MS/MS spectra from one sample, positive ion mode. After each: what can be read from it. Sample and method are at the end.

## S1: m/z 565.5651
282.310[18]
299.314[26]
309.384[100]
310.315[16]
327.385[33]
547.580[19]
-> Ion formula C36H73N2O2+; adduct and structure open. This scan alone may not settle the call. Much of the strong signal is not assigned to this ion. tR 1374 s.

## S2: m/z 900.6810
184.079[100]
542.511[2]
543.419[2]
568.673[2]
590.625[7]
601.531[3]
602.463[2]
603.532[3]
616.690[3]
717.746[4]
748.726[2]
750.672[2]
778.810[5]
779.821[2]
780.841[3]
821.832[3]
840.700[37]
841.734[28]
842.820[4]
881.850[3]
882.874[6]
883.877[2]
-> Ion formula probably C54H95NO7P+. tR 1370 s.

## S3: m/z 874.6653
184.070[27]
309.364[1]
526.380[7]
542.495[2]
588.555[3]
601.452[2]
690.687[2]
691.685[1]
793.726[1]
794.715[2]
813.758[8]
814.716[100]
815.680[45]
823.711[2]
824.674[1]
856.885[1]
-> Ion formula probably C52H93NO7P+. tR 1377 s.

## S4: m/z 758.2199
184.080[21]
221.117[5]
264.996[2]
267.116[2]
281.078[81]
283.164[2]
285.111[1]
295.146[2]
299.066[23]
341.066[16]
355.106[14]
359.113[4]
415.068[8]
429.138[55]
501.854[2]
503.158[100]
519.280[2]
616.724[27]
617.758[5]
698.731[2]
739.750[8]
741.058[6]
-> Likely siloxane background ion. This scan alone may not settle the call. (p = 0.93). tR 1371 s.

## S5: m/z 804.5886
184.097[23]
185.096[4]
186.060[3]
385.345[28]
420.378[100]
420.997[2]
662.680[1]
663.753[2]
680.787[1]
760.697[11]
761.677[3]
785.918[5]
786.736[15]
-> Ion formula C47H83NO7P+; adduct and structure open. This scan alone may not settle the call. tR 1372 s.

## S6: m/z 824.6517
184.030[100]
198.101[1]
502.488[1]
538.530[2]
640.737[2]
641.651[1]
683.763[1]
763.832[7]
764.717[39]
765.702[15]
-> Ion formula probably C48H91NO7P+. (p = 0.51). tR 1378 s.

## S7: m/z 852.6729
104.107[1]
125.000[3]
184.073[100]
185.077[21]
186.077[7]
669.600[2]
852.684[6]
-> Likely the lipid PC O-42:5 (C50H92NO7P, [M+H]+). The selected precursor is its M+2 isotope peak. (p = 0.76). tR 1377 s.

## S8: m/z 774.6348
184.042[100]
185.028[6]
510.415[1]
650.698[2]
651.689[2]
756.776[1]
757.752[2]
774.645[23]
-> Ion formula probably C44H89NO7P+. This scan alone may not settle the call. tR 1379 s.

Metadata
Source: Homo sapiens
MS platform: LTQ Velos ETD
Material: blood plasma
Method: LC-MS/MS lipidomics positive mode
Clinical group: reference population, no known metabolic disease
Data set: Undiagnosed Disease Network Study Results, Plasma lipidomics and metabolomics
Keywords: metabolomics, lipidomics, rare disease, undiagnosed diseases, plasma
